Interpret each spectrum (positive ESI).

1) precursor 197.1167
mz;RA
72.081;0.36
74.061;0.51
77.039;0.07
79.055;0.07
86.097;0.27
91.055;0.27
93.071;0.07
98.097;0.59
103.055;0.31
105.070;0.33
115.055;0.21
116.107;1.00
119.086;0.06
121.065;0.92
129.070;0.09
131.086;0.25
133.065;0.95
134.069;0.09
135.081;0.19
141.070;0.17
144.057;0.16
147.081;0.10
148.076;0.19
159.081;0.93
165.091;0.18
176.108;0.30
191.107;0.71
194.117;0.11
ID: Precursor loses CH4O to 165.091. By mass alone: 131.086 C10H11+, 119.086 C9H11+, 105.070 C8H9+, 93.071 C7H9+, 91.055 C7H7+, 86.097 C5H12N+, 79.055 C6H7+, 77.039 C6H5+, 74.061 C3H8NO+, 72.081 C4H10N+. Commonly read as 91.055 (benzyl or tropylium), 86.097 (leucine or isoleucine immonium), though other structures fit.

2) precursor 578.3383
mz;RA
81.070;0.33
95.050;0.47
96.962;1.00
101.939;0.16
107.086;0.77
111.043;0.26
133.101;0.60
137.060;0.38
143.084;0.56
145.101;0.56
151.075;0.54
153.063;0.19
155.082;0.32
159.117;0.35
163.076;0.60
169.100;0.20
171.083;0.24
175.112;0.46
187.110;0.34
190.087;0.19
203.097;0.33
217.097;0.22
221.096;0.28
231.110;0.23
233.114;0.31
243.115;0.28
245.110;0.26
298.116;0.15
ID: By mass alone: 159.117 C12H15+, 133.101 C10H13+, 107.086 C8H11+, 81.070 C6H9+.

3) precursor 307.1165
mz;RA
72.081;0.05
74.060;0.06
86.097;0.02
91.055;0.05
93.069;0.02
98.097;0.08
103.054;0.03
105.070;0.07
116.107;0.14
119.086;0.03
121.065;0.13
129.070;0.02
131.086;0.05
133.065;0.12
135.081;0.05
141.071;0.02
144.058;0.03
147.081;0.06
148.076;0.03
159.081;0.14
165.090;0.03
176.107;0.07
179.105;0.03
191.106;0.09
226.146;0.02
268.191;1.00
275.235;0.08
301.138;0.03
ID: By mass alone: 105.070 C8H9+, 98.097 C6H12N+, 91.055 C7H7+, 74.060 C3H8NO+, 72.081 C4H10N+.

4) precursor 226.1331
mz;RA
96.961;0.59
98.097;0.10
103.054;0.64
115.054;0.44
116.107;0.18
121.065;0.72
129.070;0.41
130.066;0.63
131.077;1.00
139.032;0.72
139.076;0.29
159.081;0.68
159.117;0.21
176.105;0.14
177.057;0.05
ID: By mass alone: 159.117 C12H15+, 130.066 C9H8N+, 129.070 C10H9+, 115.054 C9H7+, 103.054 C8H7+, 98.097 C6H12N+. Commonly read as 130.066 (indole methylene), though other structures fit.

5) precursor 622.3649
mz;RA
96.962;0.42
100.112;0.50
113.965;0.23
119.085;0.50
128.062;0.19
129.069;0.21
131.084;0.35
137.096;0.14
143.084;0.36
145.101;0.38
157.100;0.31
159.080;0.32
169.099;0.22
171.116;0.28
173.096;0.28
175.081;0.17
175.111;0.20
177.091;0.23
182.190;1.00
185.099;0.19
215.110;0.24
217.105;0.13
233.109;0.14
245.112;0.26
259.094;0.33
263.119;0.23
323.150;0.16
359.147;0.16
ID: By mass alone: 145.101 C11H13+, 119.085 C9H11+, 100.112 C6H14N+.

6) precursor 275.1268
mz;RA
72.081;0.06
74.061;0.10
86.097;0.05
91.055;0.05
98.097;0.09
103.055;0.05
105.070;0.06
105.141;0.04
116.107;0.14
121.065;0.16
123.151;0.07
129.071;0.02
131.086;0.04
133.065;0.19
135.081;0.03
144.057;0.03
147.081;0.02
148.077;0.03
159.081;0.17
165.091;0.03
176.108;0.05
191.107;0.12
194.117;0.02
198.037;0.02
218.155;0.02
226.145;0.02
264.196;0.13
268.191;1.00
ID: By mass alone: 105.070 C8H9+, 103.055 C8H7+, 98.097 C6H12N+, 91.055 C7H7+, 74.061 C3H8NO+, 72.081 C4H10N+.

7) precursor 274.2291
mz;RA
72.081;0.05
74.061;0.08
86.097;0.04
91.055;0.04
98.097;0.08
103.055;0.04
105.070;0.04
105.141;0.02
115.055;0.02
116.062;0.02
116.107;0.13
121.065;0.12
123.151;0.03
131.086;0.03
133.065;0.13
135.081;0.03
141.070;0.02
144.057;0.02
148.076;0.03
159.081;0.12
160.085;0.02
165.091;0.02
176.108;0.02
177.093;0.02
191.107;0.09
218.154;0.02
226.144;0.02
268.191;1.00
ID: By mass alone: 98.097 C6H12N+, 74.061 C3H8NO+.

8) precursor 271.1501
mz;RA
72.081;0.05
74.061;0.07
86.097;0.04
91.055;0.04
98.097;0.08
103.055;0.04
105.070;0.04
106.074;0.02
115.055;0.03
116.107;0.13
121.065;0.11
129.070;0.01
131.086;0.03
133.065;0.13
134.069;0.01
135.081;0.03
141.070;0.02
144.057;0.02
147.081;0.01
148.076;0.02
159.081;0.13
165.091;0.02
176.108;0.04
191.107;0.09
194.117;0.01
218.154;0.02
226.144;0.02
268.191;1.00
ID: By mass alone: 74.061 C3H8NO+.

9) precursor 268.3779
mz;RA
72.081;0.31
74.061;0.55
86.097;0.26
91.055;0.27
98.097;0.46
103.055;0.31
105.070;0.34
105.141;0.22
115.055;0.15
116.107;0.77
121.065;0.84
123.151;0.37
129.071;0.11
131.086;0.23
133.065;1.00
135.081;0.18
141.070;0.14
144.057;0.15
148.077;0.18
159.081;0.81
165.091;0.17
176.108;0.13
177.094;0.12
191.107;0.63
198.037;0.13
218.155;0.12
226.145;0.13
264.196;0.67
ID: No confident match or formula.

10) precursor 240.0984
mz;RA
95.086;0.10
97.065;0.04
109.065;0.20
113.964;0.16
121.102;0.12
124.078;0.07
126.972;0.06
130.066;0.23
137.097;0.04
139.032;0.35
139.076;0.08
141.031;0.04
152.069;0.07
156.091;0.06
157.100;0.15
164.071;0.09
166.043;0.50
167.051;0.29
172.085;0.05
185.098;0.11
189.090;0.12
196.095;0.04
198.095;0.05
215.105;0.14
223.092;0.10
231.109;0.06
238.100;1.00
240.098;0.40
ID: By mass alone: 130.066 C9H8N+, 121.102 C9H13+, 95.086 C7H11+. Commonly read as 130.066 (indole methylene), though other structures fit.

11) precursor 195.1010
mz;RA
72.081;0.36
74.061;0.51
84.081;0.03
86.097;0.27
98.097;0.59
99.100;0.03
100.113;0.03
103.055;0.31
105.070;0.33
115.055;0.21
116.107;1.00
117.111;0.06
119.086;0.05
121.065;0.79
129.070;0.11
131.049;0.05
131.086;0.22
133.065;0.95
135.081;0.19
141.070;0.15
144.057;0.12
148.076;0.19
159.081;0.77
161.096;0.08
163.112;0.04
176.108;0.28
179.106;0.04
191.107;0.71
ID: Precursor loses 2 H2O to 159.081, 3 H2O to 141.070, C2H4O2 to 135.081, CH2O2 + H2O to 131.086. By mass alone: 131.086 C10H11+, 129.070 C10H9+, 119.086 C9H11+, 105.070 C8H9+, 103.055 C8H7+, 86.097 C5H12N+, 74.061 C3H8NO+, 72.081 C4H10N+. Commonly read as 86.097 (leucine or isoleucine immonium), though other structures fit.

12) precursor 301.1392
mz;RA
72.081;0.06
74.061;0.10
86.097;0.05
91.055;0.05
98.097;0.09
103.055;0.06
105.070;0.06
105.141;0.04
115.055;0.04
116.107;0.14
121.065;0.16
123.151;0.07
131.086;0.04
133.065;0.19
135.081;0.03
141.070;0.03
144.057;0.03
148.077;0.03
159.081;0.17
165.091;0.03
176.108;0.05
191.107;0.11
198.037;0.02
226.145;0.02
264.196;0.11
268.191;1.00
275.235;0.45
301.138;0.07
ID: By mass alone: 105.070 C8H9+, 103.055 C8H7+, 98.097 C6H12N+, 91.055 C7H7+, 74.061 C3H8NO+, 72.081 C4H10N+.

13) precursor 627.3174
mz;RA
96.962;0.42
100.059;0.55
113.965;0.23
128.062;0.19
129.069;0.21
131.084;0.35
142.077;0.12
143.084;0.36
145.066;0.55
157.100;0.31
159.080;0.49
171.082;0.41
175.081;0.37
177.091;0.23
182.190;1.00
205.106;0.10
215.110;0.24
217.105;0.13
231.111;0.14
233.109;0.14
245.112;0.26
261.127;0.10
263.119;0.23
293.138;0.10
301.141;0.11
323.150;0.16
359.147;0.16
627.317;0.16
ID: No annotation.

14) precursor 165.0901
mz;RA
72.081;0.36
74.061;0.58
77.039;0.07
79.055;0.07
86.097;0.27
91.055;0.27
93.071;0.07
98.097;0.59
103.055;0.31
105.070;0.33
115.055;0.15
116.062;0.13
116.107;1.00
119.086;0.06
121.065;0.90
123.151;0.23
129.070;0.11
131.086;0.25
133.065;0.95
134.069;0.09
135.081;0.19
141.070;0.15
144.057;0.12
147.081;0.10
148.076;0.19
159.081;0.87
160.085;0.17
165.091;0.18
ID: By mass alone: 131.086 C10H11+, 119.086 C9H11+, 105.070 C8H9+, 103.055 C8H7+, 93.071 C7H9+, 91.055 C7H7+, 86.097 C5H12N+, 79.055 C6H7+, 77.039 C6H5+, 72.081 C4H10N+. Commonly read as 91.055 (benzyl or tropylium), 86.097 (leucine or isoleucine immonium), though other structures fit.

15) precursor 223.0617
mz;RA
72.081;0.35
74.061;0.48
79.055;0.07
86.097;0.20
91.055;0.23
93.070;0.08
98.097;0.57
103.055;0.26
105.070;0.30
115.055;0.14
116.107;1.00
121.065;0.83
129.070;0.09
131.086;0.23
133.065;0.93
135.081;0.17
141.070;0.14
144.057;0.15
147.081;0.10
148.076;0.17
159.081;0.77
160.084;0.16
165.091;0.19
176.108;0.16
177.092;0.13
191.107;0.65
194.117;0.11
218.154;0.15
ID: By mass alone: 141.070 C11H9+, 131.086 C10H11+, 129.070 C10H9+, 115.055 C9H7+, 105.070 C8H9+, 103.055 C8H7+, 93.070 C7H9+, 91.055 C7H7+, 79.055 C6H7+, 74.061 C3H8NO+. Commonly read as 91.055 (benzyl or tropylium), though other structures fit.

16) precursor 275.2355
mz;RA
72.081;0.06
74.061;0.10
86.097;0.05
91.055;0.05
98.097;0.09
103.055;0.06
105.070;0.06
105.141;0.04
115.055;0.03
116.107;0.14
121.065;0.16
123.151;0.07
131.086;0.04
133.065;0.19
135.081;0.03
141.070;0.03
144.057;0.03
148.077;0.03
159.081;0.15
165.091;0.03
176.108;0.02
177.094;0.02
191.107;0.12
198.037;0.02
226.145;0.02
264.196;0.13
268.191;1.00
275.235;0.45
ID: By mass alone: 105.070 C8H9+, 103.055 C8H7+, 91.055 C7H7+, 74.061 C3H8NO+, 72.081 C4H10N+.

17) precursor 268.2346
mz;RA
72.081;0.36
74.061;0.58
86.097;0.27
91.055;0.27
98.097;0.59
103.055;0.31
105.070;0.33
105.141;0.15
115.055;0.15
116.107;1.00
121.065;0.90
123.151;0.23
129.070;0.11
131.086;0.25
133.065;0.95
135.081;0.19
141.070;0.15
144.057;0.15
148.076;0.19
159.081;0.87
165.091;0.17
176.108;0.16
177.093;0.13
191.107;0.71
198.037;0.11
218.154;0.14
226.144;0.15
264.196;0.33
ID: By mass alone: 86.097 C5H12N+, 74.061 C3H8NO+, 72.081 C4H10N+. Commonly read as 86.097 (leucine or isoleucine immonium), though other structures fit.

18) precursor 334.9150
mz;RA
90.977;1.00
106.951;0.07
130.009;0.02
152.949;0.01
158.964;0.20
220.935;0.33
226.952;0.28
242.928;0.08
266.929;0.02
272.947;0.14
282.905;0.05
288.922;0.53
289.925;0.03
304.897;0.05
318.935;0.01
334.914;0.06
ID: Likely inorganic or metal-containing ion.

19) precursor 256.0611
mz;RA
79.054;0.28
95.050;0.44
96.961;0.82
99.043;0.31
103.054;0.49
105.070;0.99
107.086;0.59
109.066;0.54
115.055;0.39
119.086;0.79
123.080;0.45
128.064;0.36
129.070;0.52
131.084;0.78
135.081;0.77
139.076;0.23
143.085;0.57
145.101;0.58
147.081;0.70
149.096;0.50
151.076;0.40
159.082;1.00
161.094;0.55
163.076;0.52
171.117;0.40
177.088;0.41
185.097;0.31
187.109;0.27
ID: By mass alone: 129.070 C10H9+, 115.055 C9H7+, 103.054 C8H7+.
